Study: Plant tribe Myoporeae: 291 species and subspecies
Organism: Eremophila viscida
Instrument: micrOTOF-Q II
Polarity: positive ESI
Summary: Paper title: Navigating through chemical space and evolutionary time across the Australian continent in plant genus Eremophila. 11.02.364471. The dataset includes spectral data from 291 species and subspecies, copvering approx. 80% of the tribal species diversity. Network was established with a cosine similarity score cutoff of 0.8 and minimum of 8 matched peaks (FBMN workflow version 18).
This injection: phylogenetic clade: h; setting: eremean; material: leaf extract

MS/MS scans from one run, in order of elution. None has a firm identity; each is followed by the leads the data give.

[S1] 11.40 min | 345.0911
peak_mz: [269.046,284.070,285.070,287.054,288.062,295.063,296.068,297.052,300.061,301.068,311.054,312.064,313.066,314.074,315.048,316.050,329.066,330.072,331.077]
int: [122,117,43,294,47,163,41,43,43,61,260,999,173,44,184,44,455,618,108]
ann: ["C15H9O5+ (C3H8O2 lost)",null,null,"C15H11O6+ (C3H6O lost)",null,"C17H11O5+ (CH6O2 lost)",null,null,null,"C16H13O6+ (C2H4O lost)","C17H11O6+ (CH6O lost)",null,null,null,"C16H11O7+ (C2H6 lost)",null,"C17H13O7+ (CH4 lost)",null,null]
Tentative composition C18H17O7+. (p = 0.80)

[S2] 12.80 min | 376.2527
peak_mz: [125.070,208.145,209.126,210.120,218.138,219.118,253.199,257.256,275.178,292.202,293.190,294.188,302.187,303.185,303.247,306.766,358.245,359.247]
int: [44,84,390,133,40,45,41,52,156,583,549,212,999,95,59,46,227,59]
ann: ["C6H9N2O+","C11H18N3O+ (C10H16O2 lost)","C11H17N2O2+ (C10H17NO lost)",null,null,null,null,null,"C16H23N2O2+ (C5H11NO lost)","C16H26N3O2+ (C5H8O lost)",null,"C20H24NO+ (CH10N2O2 lost)","C17H24N3O2+ (C4H10O lost)",null,null,null,"C21H32N3O2+ (H2O lost)",null]
Tentative composition C21H34N3O3+. (p = 0.63).
Candidates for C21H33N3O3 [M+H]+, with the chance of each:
- 0.43 CC(C)(C)C(=O)Nc1cc(NC(=O)C(C)(C)C)cc(NC(=O)C(C)(C)C)c1
- 0.04 CC(C)CC(=O)Nc1cc(NC(=O)C(C)(C)C)cc(NC(=O)C(C)(C)C)c1
- 0.53 not listed

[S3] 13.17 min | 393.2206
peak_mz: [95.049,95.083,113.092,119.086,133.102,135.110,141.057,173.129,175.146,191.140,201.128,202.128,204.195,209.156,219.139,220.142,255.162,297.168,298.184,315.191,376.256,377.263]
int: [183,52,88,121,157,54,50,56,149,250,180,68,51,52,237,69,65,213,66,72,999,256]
Tentative composition C29H29O+. May be an in-source fragment. Some main peaks are unassigned, so the spectrum may be mixed.

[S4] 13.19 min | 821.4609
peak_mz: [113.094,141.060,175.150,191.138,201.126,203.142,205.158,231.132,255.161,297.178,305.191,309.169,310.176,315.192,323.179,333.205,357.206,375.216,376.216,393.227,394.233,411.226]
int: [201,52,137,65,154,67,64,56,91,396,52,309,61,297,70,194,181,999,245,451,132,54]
ann: ["C7H13O+",null,"C13H19+",null,"C14H17O+","C14H19O+","C14H21O+",null,"C14H23O4+",null,"C22H25O+","C17H25O5+",null,"C20H27O3+","C25H23+","C20H29O4+","C22H29O4+","C22H31O5+",null,"C22H33O6+",null,"C18H35O10+"]
Tentative composition C44H69O14+. A better scan would help confirm this. (p = 0.82)

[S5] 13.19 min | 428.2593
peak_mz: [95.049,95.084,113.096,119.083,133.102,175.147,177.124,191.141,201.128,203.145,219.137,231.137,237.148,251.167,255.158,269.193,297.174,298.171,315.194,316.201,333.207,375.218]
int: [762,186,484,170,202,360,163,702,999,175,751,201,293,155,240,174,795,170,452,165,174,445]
ann: ["C6H7O+","C7H11+","C7H13O+",null,"C10H13+","C13H19+",null,"C13H19O+","C14H17O+",null,"C14H19O2+","C15H19O2+ (C7H19NO5 lost)","C14H21O3+ (C8H17NO4 lost)","C15H23O3+ (C7H15NO4 lost)","C14H23O4+ (C8H15NO3 lost)","C19H25O+ (C3H13NO6 lost)",null,null,"C20H27O3+ (C2H11NO4 lost)",null,"C20H29O4+ (C2H9NO3 lost)","C22H31O5+ (2 H2O + NH3 lost)"]
Tentative composition C22H38NO7+. A better scan would help confirm this. (p = 0.85)

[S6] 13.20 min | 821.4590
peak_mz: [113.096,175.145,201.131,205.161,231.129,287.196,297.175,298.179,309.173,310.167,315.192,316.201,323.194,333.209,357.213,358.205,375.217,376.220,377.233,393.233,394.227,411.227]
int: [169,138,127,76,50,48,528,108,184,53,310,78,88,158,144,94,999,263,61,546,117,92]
ann: ["C7H13O+",null,null,null,null,null,null,null,null,null,"C20H27O3+",null,null,"C20H29O4+","C15H33O9+",null,"C22H31O5+",null,"C22H33O5+",null,null,"C29H31O2+"]
Tentative composition C44H69O14+. (p = 0.84).
Candidates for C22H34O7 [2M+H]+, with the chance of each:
- 0.30 Forskolin, C=CC1(C)CC(=O)C2(O)C(C)(O1)C(OC(C)=O)C(O)C1C(C)(C)CCC(O)C12C
- 0.11 Isoforskolin, C=CC1(C)CC(=O)C2(O)C(C)(O1)C(O)C(OC(C)=O)C1C(C)(C)CCC(O)C12C
- 0.03 C=CC1(C)CC(=O)C2(O1)C(C)(O)C(OC(C)=O)C(O)C1C(C)(C)CCC(O)C12C
- 0.56 not listed

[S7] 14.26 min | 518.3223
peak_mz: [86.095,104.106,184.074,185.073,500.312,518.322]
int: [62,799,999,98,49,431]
ann: ["C5H12N+","C5H14NO+",null,null,"C26H47NO6P+ (H2O lost)","C26H49NO7P+ precursor"]
Likely formula C26H48NO7P ([M+H]+, ion C26H49NO7P+). Likely class: Glycerophospholipids. (p = 0.89)

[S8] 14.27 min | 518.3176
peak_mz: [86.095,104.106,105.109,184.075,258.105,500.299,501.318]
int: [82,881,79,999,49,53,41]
ann: ["C5H12N+","C5H14NO+",null,"C12H10NO+",null,null,null]
Likely formula C26H48NO7P ([M+H]+, ion C26H49NO7P+). Likely class: Glycerophospholipids. (p = 0.88)

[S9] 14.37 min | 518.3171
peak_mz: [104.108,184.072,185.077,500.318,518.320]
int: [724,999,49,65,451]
ann: ["C5H14NO+","C5H15NO4P+",null,"C26H47NO6P+ (H2O lost)","C26H49NO7P+ precursor"]
Likely formula C26H48NO7P ([M+H]+, ion C26H49NO7P+). Likely class: Glycerophospholipids. (p = 0.90)

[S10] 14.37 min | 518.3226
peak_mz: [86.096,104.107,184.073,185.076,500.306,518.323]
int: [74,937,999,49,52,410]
ann: ["C5H12N+","C5H14NO+","C5H15NO4P+",null,null,"C26H49NO7P+ precursor"]
Likely formula C26H48NO7P ([M+H]+, ion C26H49NO7P+). Likely class: Glycerophospholipids. (p = 0.90)

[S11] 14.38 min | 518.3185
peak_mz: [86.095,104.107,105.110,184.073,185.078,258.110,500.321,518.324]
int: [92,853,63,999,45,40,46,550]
ann: ["C5H12N+","C5H14NO+",null,"C5H15NO4P+",null,null,null,"C26H49NO7P+ precursor"]
Likely formula C26H48NO7P ([M+H]+, ion C26H49NO7P+). Likely class: Glycerophospholipids. (p = 0.90)

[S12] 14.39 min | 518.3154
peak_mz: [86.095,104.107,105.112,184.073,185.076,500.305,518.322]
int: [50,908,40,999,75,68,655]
ann: ["C5H12N+","C5H14NO+",null,"C5H15NO4P+",null,null,"C26H49NO7P+ precursor"]
Likely formula C26H48NO7P ([M+H]+, ion C26H49NO7P+). Likely class: Glycerophospholipids. (p = 0.90)

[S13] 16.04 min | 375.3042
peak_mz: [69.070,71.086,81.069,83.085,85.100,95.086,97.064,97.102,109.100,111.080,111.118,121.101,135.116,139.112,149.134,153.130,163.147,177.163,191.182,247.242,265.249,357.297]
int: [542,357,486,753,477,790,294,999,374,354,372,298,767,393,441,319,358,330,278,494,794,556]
ann: ["C5H9+","C5H11+","C6H9+","C6H11+","C6H13+","C7H11+","C6H9O+","C7H13+","C8H13+","C7H11O+","C8H15+","C9H13+","C10H15+","C9H15O+",null,null,"C12H19+","C13H21+ (C8H22O5 lost)",null,"C18H31+ (C3H12O5 lost)","C18H33O+ (C3H10O4 lost)","C21H41O4+ (H2O lost)"]
Likely the lipid MG 18:0;O (C21H42O5, [M+H]+). (p = 0.82)

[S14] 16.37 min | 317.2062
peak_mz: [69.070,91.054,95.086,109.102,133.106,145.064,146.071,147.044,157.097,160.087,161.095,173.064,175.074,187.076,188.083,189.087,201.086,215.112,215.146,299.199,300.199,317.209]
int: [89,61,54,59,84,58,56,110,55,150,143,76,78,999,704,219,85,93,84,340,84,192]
ann: ["C5H9+","C7H7+","C7H11+","C8H13+",null,"C10H9O+ (C10H20O2 lost)",null,"C9H7O2+ (C11H22O lost)",null,null,"C11H13O+ (C9H16O2 lost)",null,"C11H11O2+ (C9H18O lost)","C12H11O2+ (C8H18O lost)",null,null,null,null,null,"C20H27O2+ (H2O lost)",null,"C20H29O3+ precursor"]
Tentative composition C20H29O3+. (p = 0.78)

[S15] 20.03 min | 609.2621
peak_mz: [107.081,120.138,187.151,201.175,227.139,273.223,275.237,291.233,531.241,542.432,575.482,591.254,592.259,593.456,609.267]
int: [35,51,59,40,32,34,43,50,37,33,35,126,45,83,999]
ann: [null,null,null,null,"C14H20NaO+","C19H29O+",null,"C19H31O2+","C32H35O7+ (H7NaO3 lost)",null,null,"C32H40NaO9+ (H2O lost)",null,null,"C32H42NaO10+ precursor"]
Tentative composition C32H42NaO10+. A better scan would help confirm this. (p = 0.64)

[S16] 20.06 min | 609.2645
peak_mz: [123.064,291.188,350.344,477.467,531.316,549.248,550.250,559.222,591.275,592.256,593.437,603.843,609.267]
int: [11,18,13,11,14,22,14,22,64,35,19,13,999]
Tentative composition C32H42NaO10+. A better scan would help confirm this.

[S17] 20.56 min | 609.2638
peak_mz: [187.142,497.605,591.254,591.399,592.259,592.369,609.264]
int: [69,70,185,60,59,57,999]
Tentative composition C32H42NaO10+. A better scan would help confirm this.

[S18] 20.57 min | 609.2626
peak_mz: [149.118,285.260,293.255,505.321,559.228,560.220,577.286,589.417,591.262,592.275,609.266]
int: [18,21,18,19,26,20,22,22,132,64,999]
ann: ["C7H17O3+","C21H33+",null,null,null,null,null,null,"C32H40NaO9+ (H2O lost)",null,"C32H42NaO10+ precursor"]
Tentative composition C32H42NaO10+. A better scan would help confirm this. (p = 0.76)

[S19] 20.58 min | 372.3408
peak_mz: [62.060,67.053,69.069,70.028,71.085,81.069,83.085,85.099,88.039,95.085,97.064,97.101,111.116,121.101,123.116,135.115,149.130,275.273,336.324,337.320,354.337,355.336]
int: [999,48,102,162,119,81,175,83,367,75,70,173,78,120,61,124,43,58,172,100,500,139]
ann: ["C2H8NO+","C5H7+","C5H9+","C3H4NO+","C5H11+","C6H9+","C6H11+",null,"C3H6NO2+","C7H11+","C6H9O+","C7H13+","C8H15+","C9H13+","C9H15+",null,null,"C20H35+ (C2H11NO3 lost)","C22H42NO+ (2 H2O lost)",null,"C22H44NO2+ (H2O lost)",null]
Likely formula C22H45NO3 ([M+H]+, ion C22H46NO3+). (p = 0.74)

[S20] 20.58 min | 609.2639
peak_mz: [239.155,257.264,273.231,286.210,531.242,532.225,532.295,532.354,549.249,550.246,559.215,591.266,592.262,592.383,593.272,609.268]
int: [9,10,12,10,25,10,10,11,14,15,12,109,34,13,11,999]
Tentative composition C32H42NaO10+. A better scan would help confirm this.

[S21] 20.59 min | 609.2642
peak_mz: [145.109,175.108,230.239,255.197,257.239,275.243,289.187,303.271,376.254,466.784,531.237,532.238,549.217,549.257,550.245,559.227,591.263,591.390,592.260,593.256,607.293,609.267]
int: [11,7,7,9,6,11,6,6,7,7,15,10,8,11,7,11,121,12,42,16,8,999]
ann: [null,"C10H16NaO+",null,"C15H27O3+",null,null,null,"C21H35O+",null,null,null,null,null,null,null,null,"C32H40NaO9+ (H2O lost)",null,null,null,null,"C32H42NaO10+ precursor"]
Tentative composition C32H42NaO10+. A better scan would help confirm this. (p = 0.77)

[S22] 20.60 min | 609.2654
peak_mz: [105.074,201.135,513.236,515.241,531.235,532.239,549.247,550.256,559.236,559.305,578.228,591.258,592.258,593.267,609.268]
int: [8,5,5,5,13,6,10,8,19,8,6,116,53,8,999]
ann: [null,null,null,null,null,null,null,null,null,null,null,"C32H40NaO9+ (H2O lost)",null,null,"C32H42NaO10+ precursor"]
Tentative composition C32H42NaO10+. A better scan would help confirm this. (p = 0.74)
